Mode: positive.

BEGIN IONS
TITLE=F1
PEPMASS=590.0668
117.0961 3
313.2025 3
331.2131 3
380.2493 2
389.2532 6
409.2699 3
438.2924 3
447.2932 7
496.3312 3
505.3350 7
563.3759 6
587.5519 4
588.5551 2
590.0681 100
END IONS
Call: Likely inorganic or metal-containing ion. This scan alone may not settle the call. Estimated probability 0.78. Observed at 603 s.

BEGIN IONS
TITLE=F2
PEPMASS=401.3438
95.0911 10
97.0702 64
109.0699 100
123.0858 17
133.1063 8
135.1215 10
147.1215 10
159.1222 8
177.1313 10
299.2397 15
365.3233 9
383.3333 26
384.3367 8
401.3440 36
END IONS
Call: Losses from the precursor: H2O to 383.3333. Likely formula C27H44O2 ([M+H]+, ion C27H45O2+). Much of the strong signal is not assigned to this ion. Observed at 490 s.

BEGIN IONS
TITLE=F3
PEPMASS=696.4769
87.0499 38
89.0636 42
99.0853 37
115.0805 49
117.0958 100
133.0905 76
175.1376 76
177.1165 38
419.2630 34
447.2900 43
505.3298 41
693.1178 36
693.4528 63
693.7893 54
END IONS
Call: Unassigned. Observed at 556 s.

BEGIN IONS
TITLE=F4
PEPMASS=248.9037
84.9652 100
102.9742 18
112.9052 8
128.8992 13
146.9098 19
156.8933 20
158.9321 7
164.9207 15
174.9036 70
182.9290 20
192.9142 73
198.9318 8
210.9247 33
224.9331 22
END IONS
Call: Likely inorganic or metal-containing ion. Estimated probability 0.80. Observed at 747 s.

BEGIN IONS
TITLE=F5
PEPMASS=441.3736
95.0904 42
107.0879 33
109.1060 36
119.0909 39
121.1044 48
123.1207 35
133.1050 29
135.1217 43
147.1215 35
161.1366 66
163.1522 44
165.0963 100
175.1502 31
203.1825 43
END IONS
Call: Ion formula C30H49O2+; adduct and structure open. Much of the strong signal is not assigned to this ion. Observed at 456 s.

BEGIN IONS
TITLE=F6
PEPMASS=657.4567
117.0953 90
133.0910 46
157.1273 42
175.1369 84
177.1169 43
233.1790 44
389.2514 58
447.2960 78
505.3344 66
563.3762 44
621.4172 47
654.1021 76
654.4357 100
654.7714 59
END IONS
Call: Best ion formula, uncertain: C34H66NaO10+. This spectrum alone may not be enough to confirm it. Much of the strong signal is not assigned to this ion. Observed at 573 s.

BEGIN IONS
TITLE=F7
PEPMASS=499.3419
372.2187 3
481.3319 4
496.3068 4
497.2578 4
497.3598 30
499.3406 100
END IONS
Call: Losses from the precursor: H2O to 481.3319. Best ion formula, uncertain: C29H48NaO5+. This scan alone may not settle the call. Observed at 487 s.

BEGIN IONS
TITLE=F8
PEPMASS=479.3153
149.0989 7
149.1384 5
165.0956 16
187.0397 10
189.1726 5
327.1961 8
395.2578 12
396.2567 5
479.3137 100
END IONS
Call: Best ion formula, uncertain: C29H44NaO4+. Observed at 457 s.

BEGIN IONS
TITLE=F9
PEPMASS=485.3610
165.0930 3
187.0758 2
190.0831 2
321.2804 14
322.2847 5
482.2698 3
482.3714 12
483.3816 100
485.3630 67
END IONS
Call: Best ion formula, uncertain: C29H50NaO4+. Another ion of the same compound would help confirm this. Observed at 486 s.

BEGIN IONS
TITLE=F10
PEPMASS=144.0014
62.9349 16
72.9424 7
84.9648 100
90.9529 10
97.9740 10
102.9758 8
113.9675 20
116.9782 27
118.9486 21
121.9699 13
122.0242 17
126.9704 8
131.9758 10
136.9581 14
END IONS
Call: Likely inorganic or metal-containing ion. This scan alone may not settle the call. Estimated probability 0.54. Observed at 747 s.

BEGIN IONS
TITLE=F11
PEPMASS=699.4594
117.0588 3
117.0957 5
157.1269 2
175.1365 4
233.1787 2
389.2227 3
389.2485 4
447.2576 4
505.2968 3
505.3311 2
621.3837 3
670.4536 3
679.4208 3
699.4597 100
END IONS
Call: Not annotated. Observed at 518 s.

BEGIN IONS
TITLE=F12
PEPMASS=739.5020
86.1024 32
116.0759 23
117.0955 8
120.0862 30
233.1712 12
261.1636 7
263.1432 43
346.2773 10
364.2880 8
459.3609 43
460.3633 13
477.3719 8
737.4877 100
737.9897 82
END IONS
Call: Ion formula C42H67N4O7+; adduct and structure open. This scan alone may not settle the call. Observed at 473 s.

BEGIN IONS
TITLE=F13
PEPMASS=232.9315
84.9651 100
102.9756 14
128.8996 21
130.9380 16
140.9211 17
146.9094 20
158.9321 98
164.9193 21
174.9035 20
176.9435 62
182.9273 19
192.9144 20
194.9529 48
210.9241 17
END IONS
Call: Likely inorganic or metal-containing ion. Estimated probability 0.80. Observed at 748 s.

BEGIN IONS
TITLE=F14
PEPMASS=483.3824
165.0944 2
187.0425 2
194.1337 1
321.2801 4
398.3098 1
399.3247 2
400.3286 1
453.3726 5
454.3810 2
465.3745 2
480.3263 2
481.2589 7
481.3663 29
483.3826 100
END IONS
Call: Losses from the precursor: CH2O to 453.3726. Best ion formula, uncertain: C30H52NaO3+. This scan alone may not settle the call. Observed at 488 s.

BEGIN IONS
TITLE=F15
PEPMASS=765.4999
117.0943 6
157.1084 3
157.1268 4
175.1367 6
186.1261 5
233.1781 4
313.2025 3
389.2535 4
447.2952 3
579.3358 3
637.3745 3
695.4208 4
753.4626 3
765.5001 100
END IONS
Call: Unknown. Observed at 512 s.

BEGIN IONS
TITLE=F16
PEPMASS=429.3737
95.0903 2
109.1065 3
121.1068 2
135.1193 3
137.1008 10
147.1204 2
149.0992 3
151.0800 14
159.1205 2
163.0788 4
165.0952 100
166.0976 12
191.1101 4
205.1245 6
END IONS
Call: Best ion formula, uncertain: C29H49O2+. This scan alone may not settle the call. Much of the strong signal is not assigned to this ion. Observed at 446 s.

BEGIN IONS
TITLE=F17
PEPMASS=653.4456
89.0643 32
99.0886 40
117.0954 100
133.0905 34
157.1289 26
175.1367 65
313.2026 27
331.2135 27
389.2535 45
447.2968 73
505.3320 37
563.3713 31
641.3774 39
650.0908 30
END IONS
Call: Unknown. Observed at 526 s.

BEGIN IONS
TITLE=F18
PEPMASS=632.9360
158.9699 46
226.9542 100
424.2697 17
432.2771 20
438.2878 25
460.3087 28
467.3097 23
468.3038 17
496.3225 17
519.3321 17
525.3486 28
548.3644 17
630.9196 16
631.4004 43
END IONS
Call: Likely inorganic or metal-containing ion. This scan alone may not settle the call. Estimated probability 0.72. Observed at 710 s.

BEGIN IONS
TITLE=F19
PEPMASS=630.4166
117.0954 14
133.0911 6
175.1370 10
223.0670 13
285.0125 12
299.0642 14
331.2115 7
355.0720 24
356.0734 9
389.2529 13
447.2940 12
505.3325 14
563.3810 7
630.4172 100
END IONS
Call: Likely siloxane background ion. This scan alone may not settle the call. Estimated probability 0.93. Observed at 541 s.

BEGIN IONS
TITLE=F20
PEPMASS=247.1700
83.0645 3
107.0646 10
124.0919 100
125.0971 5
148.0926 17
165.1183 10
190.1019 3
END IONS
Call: Best ion formula, uncertain: C12H19N6+. This scan alone may not settle the call. Much of the strong signal is not assigned to this ion. Observed at 737 s.

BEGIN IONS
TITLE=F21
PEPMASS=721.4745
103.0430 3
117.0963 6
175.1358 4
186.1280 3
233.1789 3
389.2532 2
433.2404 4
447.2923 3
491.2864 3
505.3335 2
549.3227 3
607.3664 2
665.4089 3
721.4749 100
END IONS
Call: Losses from the precursor: C4H8 to 665.4089. Observed at 513 s.

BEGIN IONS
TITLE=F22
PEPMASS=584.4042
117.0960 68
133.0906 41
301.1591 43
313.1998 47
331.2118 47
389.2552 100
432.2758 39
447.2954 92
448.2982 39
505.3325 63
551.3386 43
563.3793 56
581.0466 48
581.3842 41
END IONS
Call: Best ion formula, uncertain: C28H58NO11+. This spectrum alone may not be enough to confirm it. Much of the strong signal is not assigned to this ion. Observed at 548 s.

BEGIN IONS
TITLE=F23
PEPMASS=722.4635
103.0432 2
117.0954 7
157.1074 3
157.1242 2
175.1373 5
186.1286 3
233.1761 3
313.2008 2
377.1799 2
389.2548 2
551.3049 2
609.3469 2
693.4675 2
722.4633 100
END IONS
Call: No confident match or formula. Observed at 474 s.

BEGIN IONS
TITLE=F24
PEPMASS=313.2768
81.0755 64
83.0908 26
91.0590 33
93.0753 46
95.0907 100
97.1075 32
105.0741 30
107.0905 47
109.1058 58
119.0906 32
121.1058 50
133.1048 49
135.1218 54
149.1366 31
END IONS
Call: Best ion formula, uncertain: C19H37O3+. This scan alone may not settle the call. Much of the strong signal is not assigned to this ion. Observed at 462 s.

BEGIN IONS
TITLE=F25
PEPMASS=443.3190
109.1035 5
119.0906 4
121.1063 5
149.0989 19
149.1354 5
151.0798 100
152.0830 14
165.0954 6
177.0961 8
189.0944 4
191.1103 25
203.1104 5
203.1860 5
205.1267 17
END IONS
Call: Best ion formula, uncertain: C28H43O4+. This scan alone may not settle the call. Much of the strong signal is not assigned to this ion. Observed at 471 s.

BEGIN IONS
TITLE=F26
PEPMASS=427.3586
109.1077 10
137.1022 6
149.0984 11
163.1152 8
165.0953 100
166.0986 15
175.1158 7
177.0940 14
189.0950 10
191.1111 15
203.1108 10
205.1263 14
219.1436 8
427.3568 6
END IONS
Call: Ion formula C29H47O2+; adduct and structure open. This scan alone may not settle the call. Much of the strong signal is not assigned to this ion. Observed at 498 s.

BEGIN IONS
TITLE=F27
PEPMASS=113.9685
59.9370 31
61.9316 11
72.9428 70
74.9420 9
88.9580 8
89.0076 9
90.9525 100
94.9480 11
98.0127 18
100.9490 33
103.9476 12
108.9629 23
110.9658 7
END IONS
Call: Likely inorganic or metal-containing ion. Estimated probability 0.80. Observed at 745 s.

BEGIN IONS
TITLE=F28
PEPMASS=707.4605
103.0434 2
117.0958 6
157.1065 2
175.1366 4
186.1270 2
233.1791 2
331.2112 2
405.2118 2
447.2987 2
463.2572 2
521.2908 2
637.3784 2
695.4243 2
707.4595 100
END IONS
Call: Best ion formula, uncertain: C34H68NaO13+. This scan alone may not settle the call. Observed at 489 s.

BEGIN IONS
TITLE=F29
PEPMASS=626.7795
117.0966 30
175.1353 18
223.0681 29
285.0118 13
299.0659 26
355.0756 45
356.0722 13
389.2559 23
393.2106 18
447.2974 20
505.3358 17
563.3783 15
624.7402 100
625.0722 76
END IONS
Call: Likely siloxane background ion. Estimated probability 0.95. Observed at 543 s.

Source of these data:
Species: Mus musculus
Acquired on: impact
Study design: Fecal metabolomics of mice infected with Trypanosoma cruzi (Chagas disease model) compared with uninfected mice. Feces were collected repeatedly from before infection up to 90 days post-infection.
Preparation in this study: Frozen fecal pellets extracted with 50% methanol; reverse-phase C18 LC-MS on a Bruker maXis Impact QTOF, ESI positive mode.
This injection: treatment: uninfected control; method: LC-MS C18 positive ESI, maXis Impact; health: healthy; infection phase: post; latitude and longitude as deposited: 32.84 N, 117.26 W; time: day 28 post-infection; material: feces; extract: 50% methanol
